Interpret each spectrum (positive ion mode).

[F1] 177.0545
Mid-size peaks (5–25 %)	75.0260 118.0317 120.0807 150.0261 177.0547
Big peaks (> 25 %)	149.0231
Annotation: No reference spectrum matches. Candidate ion formulas, none certain: C10H9O3+, score 0.57. Neutral losses: C2H4 to 149.0231. Elutes at 9.2 min.

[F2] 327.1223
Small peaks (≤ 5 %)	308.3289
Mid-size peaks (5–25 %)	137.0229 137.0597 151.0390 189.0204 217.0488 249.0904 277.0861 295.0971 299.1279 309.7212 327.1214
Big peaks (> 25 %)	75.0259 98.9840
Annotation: The ion is C19H19O5+. This scan alone may not settle the call. Some main peaks are unassigned, so the spectrum may be mixed. Elutes at 9.2 min.

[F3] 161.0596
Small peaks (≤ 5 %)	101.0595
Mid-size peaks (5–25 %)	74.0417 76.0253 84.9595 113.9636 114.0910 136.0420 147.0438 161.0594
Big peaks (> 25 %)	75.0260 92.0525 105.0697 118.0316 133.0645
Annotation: The ion is C10H9O2+. Some main peaks are unassigned, so the spectrum may be mixed. Elutes at 9.1 min.

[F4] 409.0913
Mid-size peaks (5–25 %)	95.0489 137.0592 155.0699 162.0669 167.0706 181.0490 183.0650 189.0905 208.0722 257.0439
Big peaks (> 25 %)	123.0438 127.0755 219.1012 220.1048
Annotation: Tentative composition C22H17O8+. This scan alone may not settle the call. Elutes at 9.1 min.

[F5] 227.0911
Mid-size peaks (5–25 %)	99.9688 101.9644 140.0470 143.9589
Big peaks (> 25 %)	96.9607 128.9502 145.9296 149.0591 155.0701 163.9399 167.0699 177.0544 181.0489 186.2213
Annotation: Likely formula C11H14O5 ([M+H]+, ion C11H15O5+). Some main peaks are unassigned, so the spectrum may be mixed. Elutes at 9.2 min.

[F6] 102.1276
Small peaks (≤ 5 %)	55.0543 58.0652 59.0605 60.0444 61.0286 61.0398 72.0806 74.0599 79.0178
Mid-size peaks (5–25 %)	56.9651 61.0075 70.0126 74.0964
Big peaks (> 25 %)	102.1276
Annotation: The ion is C6H16N+. Elutes at 9.1 min.

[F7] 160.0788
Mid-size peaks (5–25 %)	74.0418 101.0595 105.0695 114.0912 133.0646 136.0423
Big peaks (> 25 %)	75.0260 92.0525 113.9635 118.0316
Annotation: Tentative composition C7H14NOS+. Elutes at 9.1 min.
Annotated peaks: 118.0316: C4H8NOS+ (loss of C3H6); 114.0912: C6H12NO+ (loss of CH2S); 92.0525: C3H10NS+ (loss of C4H4O); 75.0260: C3H7S+ (loss of C4H7NO)

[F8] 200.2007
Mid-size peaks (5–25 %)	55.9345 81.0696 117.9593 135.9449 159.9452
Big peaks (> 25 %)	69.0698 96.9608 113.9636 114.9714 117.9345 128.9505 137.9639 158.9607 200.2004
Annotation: Tentative composition C12H26NO+. This scan alone may not settle the call. Some main peaks are unassigned, so the spectrum may be mixed. Elutes at 9.2 min.

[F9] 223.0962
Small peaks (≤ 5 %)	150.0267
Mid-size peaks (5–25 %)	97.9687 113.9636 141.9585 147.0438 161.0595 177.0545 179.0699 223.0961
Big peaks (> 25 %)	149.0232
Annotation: Tentatively Diethyl phthalate, CCOC(=O)c1ccccc1C(=O)OCC (C12H14O4, [M+H]+). Elutes at 9.1 min.
Annotated peaks: 223.0961: C12H15O4+ precursor; 179.0699: C10H11O3+ (loss of C2H4O); 177.0545: C10H9O3+ (loss of C2H6O); 161.0595: C10H9O2+ (loss of C2H6O2); 149.0232: C8H5O3+ (loss of C4H10O); 147.0438: C9H7O2+ (loss of C3H8O2)
Candidates for C12H14O4 [M+H]+, with the chance of each: Diethyl phthalate, CCOC(=O)c1ccccc1C(=O)OCC 0.61; none of these 0.39

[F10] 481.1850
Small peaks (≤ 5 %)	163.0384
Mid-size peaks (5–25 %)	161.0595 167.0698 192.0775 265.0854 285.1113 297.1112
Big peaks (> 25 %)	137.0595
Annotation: Tentative composition C27H29O8+. Elutes at 9.1 min.
Annotated peaks: 297.1112: C18H17O4+; 285.1113: C17H17O4+; 265.0854: C17H13O3+; 167.0698: C9H11O3+; 163.0384: C9H7O3+; 161.0595: C10H9O2+; 137.0595: C8H9O2+

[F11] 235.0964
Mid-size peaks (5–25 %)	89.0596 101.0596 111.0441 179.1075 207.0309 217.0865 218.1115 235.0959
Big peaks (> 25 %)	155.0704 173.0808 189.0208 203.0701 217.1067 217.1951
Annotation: Likely formula C13H14O4 ([M+H]+, ion C13H15O4+). Elutes at 9.4 min.

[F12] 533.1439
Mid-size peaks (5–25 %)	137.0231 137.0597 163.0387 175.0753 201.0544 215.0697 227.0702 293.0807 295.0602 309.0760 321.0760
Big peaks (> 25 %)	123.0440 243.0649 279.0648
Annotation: Likely formula C29H24O10 ([M+H]+, ion C29H25O10+). Elutes at 9.1 min.
Annotated peaks: 321.0760: C19H13O5+; 309.0760: C18H13O5+; 295.0602: C17H11O5+; 293.0807: C18H13O4+; 279.0648: C17H11O4+; 243.0649: C14H11O4+; 227.0702: C14H11O3+; 215.0697: C13H11O3+; 201.0544: C12H9O3+; 175.0753: C11H11O2+; 163.0387: C9H7O3+; 137.0597: C8H9O2+; 137.0231: C7H5O3+; 123.0440: C7H7O2+
Candidates for C29H24O10 [M+H]+, with the chance of each: jezonocinol A, Oc1cc(O)cc(C2c3c(cc(O)c4c3OC(c3ccc(O)c(O)c3)C(O)C4)OC2c2ccc(O)c(O)c2)c1 0.20; O=c1cc(C2Oc3cc(O)cc(O)c3CC2O)cc2c(C3CCc4c(O)cc(O)cc4O3)cc(O)cc2c1O 0.04; none of these 0.76

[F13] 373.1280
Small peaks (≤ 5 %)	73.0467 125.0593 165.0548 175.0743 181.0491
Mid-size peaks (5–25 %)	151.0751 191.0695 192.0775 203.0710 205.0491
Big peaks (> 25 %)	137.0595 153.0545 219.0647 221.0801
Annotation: Likely formula C20H20O7 ([M+H]+, ion C20H21O7+). Elutes at 9.3 min.
Annotated peaks: 221.0801: C12H13O4+; 219.0647: C12H11O4+; 205.0491: C11H9O4+; 203.0710: C12H11O3+; 192.0775: C11H12O3+•; 191.0695: C11H11O3+; 181.0491: C9H9O4+; 175.0743: C11H11O2+; 165.0548: C9H9O3+; 153.0545: C8H9O3+; 151.0751: C9H11O2+; 137.0595: C8H9O2+; 125.0593: C7H9O2+

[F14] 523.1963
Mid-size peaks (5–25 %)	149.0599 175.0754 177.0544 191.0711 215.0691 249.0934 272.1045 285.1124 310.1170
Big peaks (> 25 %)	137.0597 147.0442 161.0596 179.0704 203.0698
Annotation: Tentative composition C29H31O9+. This scan alone may not settle the call. Elutes at 9.2 min.
Annotated peaks: 285.1124: C17H17O4+; 215.0691: C13H11O3+; 203.0698: C12H11O3+; 191.0711: C11H11O3+; 179.0704: C10H11O3+; 177.0544: C10H9O3+; 175.0754: C11H11O2+; 161.0596: C10H9O2+; 149.0599: C9H9O2+; 147.0442: C9H7O2+; 137.0597: C8H9O2+

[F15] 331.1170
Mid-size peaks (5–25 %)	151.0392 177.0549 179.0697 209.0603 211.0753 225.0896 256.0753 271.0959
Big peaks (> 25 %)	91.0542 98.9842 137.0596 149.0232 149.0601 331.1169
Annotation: Likely formula C18H18O6 ([M+H]+, ion C18H19O6+). Elutes at 9.1 min.
Annotated peaks: 331.1169: C18H19O6+ precursor; 271.0959: C16H15O4+ (loss of C2H4O2); 225.0896: C15H13O2+; 211.0753: C14H11O2+; 209.0603: C14H9O2+; 179.0697: C10H11O3+; 177.0549: C10H9O3+; 151.0392: C8H7O3+; 149.0601: C9H9O2+; 149.0232: C8H5O3+; 137.0596: C8H9O2+; 91.0542: C7H7+

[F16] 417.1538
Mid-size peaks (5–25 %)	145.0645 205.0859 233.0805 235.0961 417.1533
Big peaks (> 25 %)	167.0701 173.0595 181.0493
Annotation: Tentatively Ciwujiatone, COc1cc(C(=O)C2COC(c3cc(OC)c(O)c(OC)c3)C2CO)cc(OC)c1O (C22H26O9, [M+H-H2O]+). Elutes at 9.3 min.
Annotated peaks: 417.1533: C22H25O8+ precursor; 235.0961: C13H15O4+; 233.0805: C13H13O4+; 205.0859: C12H13O3+; 181.0493: C9H9O4+; 173.0595: C11H9O2+; 167.0701: C9H11O3+; 145.0645: C10H9O+
Candidates for C22H26O9 [M+H-H2O]+, with the chance of each: Ciwujiatone, COc1cc(C(=O)C2COC(c3cc(OC)c(O)c(OC)c3)C2CO)cc(OC)c1O 0.58; COc1cc(C2OCC3C2COC3(O)c2cc(OC)c(O)c(OC)c2)cc(OC)c1O (in silico) 0.03; none of these 0.39

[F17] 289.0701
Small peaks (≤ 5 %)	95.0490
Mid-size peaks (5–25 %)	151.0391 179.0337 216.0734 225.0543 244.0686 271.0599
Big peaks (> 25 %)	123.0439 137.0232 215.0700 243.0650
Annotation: Tentatively Fustin, O=C1c2ccc(O)cc2OC(c2ccc(O)c(O)c2)C1O or a related isomer (C15H12O6, [M+H]+). Elutes at 9.1 min.
Annotated peaks: 271.0599: C15H11O5+ (loss of H2O); 243.0650: C14H11O4+ (loss of CH2O2); 225.0543: C14H9O3+ (loss of CH2O2 + H2O); 215.0700: C13H11O3+ (loss of C2H2O3); 179.0337: C9H7O4+; 151.0391: C8H7O3+; 137.0232: C7H5O3+; 123.0439: C7H7O2+; 95.0490: C6H7O+
Candidates for C15H12O6 [M+H]+, with the chance of each: Fustin, O=C1c2ccc(O)cc2OC(c2ccc(O)c(O)c2)C1O 0.45; O=C1c2ccc(O)cc2OC(c2cccc(O)c2O)C1O 0.04; O=C1c2cc(O)ccc2OC(c2cccc(O)c2O)C1O 0.04; O=C1c2ccc(O)cc2OC1(O)Cc1ccc(O)c(O)c1 0.04; none of these 0.43

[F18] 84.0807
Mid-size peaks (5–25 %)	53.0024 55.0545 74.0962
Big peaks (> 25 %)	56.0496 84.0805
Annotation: Tentative composition C5H10N+. Elutes at 9.4 min.
Annotated peaks: 84.0805: C5H10N+ precursor; 56.0496: C3H6N+ (loss of C2H4); 55.0545: C4H7+ (loss of CH3N)
Candidates for C5H9N [M+H]+, with the chance of each: 2-methyl-1-azabicyclo[1.1.1]pentane, CC1C2CN1C2 0.06; 1,2,3,6-Tetrahydropyridine, C1=CCNCC1 0.06; 2-Methylbutyronitrile, CCC(C)C#N 0.05; none of these 0.83

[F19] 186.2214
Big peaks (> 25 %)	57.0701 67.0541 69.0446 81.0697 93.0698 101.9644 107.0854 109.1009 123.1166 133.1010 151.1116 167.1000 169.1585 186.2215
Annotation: The ion is C12H28N+. Some main peaks are unassigned, so the spectrum may be mixed. Elutes at 9.1 min.

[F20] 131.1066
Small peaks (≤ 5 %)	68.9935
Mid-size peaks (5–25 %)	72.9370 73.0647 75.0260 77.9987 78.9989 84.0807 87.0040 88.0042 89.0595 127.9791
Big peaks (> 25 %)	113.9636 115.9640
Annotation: Tentative composition C7H15O2+. This scan alone may not settle the call. Some main peaks are unassigned, so the spectrum may be mixed. Elutes at 9.2 min.

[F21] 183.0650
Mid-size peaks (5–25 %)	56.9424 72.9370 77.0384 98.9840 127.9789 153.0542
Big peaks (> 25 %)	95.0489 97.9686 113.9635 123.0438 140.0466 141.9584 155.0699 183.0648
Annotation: Likely formula C9H10O4 ([M+H]+, ion C9H11O4+). Elutes at 9.2 min.
Annotated peaks: 183.0648: C9H11O4+ precursor; 155.0699: C8H11O3+ (loss of CO); 153.0542: C8H9O3+ (loss of CH2O); 140.0466: C7H8O3+•; 123.0438: C7H7O2+ (loss of C2H4O2); 95.0489: C6H7O+ (loss of C3H4O3); 77.0384: C6H5+
Candidates for C9H10O4 [M+H]+, with the chance of each: Syringaldehyde, COc1cc(C=O)cc(OC)c1O 0.38; none of these 0.62

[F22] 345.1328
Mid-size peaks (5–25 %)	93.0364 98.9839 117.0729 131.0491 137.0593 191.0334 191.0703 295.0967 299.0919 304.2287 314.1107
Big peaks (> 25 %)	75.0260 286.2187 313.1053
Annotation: Tentative composition C19H21O6+. This scan alone may not settle the call. Some main peaks are unassigned, so the spectrum may be mixed. Elutes at 9.1 min.

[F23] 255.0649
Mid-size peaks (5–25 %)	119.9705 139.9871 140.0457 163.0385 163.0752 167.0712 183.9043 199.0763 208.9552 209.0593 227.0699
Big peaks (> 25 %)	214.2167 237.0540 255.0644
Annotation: Tentative composition C15H11O4+. Elutes at 9.1 min.

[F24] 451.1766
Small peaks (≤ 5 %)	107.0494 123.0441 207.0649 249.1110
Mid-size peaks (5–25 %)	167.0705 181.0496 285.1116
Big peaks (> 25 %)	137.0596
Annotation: Likely formula C26H26O7 ([M+H]+, ion C26H27O7+). This scan alone may not settle the call. Elutes at 9.1 min.
Annotated peaks: 285.1116: C17H17O4+; 249.1110: C14H17O4+; 207.0649: C11H11O4+; 181.0496: C9H9O4+; 167.0705: C9H11O3+; 137.0596: C8H9O2+; 123.0441: C7H7O2+; 107.0494: C7H7O+
Candidates for C26H26O7 [M+H]+, with the chance of each: COc1cc(C2Oc3cc(OCCO)c4c(c3CC2O)CCc2cc(O)ccc2-4)ccc1O 0.40; none of these 0.60

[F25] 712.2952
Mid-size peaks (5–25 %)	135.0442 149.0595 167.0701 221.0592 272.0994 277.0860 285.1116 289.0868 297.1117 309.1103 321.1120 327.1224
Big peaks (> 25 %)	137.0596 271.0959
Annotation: Likely formula C37H42O13 ([M+NH4]+, ion C37H46NO13+). Elutes at 9.1 min.
Annotated peaks: 327.1224: C19H19O5+; 321.1120: C20H17O4+; 309.1103: C19H17O4+; 297.1117: C18H17O4+; 289.0868: C19H13O3+; 285.1116: C17H17O4+; 277.0860: C18H13O3+; 271.0959: C16H15O4+; 221.0592: C15H9O2+; 167.0701: C9H11O3+; 149.0595: C9H9O2+; 137.0596: C8H9O2+; 135.0442: C8H7O2+

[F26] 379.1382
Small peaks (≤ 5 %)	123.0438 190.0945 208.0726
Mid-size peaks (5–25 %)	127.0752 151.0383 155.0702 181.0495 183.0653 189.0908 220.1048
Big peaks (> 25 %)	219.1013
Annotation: Tentative composition C19H23O8+. Elutes at 9.1 min.
Annotated peaks: 219.1013: C13H15O3+; 189.0908: C12H13O2+; 183.0653: C9H11O4+; 181.0495: C9H9O4+; 155.0702: C8H11O3+; 151.0383: C8H7O3+; 127.0752: C7H11O2+; 123.0438: C7H7O2+

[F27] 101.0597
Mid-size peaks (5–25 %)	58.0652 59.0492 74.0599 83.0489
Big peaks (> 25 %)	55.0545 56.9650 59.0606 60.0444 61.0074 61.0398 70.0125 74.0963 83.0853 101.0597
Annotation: Likely formula C5H8O2 ([M+H]+, ion C5H9O2+). Some main peaks are unassigned, so the spectrum may be mixed. Elutes at 9.2 min.

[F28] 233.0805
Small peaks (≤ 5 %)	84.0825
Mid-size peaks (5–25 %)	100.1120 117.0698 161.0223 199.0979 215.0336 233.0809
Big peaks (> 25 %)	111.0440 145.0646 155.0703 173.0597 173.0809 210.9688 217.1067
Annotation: The ion is C13H13O4+. Elutes at 9.2 min.

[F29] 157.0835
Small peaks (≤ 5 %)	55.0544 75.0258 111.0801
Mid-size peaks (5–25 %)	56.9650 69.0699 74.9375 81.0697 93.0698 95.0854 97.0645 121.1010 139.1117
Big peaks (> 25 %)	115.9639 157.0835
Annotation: The ion is C6H14NaO3+. Another ion of the same compound would help confirm this. Elutes at 9.3 min.

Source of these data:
Organisms in the study include: Aspergillaceae sp., Meruliaceae sp.
Acquired on: Q Exactive Plus
Study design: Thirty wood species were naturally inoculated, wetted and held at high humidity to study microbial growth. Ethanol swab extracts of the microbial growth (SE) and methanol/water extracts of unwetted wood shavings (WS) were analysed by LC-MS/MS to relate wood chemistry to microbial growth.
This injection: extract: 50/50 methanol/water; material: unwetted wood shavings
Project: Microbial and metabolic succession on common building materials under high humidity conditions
Tags: metabolomics, built environment, wood
Repository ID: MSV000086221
